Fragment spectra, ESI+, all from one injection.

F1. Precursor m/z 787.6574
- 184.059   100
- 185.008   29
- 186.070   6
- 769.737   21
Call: Tentative composition C45H90N2O6P+. What was isolated is the M+2 isotope of that ion. Eluted at 22.2 min.

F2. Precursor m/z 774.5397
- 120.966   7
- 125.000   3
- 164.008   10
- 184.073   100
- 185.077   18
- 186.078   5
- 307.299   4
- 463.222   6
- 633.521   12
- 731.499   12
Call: Tentative composition C43H78NNaO7P+. A better scan would help confirm this. Eluted at 21.9 min.
Annotated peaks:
  m/z 164.008 C2H8NNaO4P+
  m/z 307.299 C21H39O+
  m/z 463.222 C23H37NaO6P+
  m/z 731.499 C41H73NaO7P+ loss of C2H5N

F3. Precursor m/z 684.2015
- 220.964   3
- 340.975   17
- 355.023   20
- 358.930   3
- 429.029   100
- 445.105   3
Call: Likely siloxane background ion. A better scan would help confirm this. Eluted at 22.0 min.

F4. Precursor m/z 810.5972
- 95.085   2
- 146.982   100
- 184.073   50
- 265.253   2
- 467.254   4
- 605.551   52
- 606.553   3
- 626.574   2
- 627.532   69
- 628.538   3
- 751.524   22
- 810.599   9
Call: The ion is C44H86NNaO8P+. A better scan would help confirm this. Eluted at 21.9 min.
Annotated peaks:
  m/z 146.982 C2H5NaO4P+
  m/z 467.254 C23H41NaO6P+
  m/z 605.551 C39H73O4+
  m/z 751.524 C41H77NaO8P+ loss of C3H9N
  m/z 810.599 C44H86NNaO8P+ precursor

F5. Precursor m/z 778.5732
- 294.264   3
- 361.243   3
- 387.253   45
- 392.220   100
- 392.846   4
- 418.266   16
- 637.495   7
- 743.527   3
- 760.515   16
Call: The ion is C45H81NO7P+. Class: Glycerophospholipids. A better scan would help confirm this. Eluted at 21.9 min.
Annotated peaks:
  m/z 387.253 C24H35O4+
  m/z 392.220 C18H35NO6P+
  m/z 637.495 C38H70O5P+

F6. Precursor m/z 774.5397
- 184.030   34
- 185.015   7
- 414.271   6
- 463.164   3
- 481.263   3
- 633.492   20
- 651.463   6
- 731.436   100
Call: Tentative composition C43H78NNaO7P+. A better scan would help confirm this. Much of the strong signal is not assigned to this ion. Eluted at 21.9 min.

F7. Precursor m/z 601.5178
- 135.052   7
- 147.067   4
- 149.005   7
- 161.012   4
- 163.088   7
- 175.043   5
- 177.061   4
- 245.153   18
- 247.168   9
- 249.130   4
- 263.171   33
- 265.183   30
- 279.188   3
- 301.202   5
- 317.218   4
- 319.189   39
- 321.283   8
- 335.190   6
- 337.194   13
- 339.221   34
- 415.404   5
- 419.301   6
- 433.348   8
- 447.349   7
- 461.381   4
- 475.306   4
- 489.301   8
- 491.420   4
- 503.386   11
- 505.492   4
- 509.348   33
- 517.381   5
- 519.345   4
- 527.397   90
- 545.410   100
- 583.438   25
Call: Tentative composition C39H69O4+. A better scan would help confirm this. Much of the strong signal is not assigned to this ion. Eluted at 22.4 min.

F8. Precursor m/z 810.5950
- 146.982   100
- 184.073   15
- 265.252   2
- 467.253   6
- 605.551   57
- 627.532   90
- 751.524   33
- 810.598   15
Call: The ion is C44H86NNaO8P+. A better scan would help confirm this. Eluted at 22.0 min.
Annotated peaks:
  m/z 146.982 C2H5NaO4P+
  m/z 467.253 C23H41NaO6P+
  m/z 605.551 C39H73O4+
  m/z 751.524 C41H77NaO8P+ loss of C3H9N
  m/z 810.598 C44H86NNaO8P+ precursor

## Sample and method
Organism or sample type: Homo sapiens
Acquired on: LTQ Velos ETD
Study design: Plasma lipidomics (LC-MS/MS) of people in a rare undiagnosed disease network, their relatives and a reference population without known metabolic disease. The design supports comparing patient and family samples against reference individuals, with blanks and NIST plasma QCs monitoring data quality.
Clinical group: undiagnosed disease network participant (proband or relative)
Material: blood plasma
Method: LC-MS/MS lipidomics positive mode
Dataset: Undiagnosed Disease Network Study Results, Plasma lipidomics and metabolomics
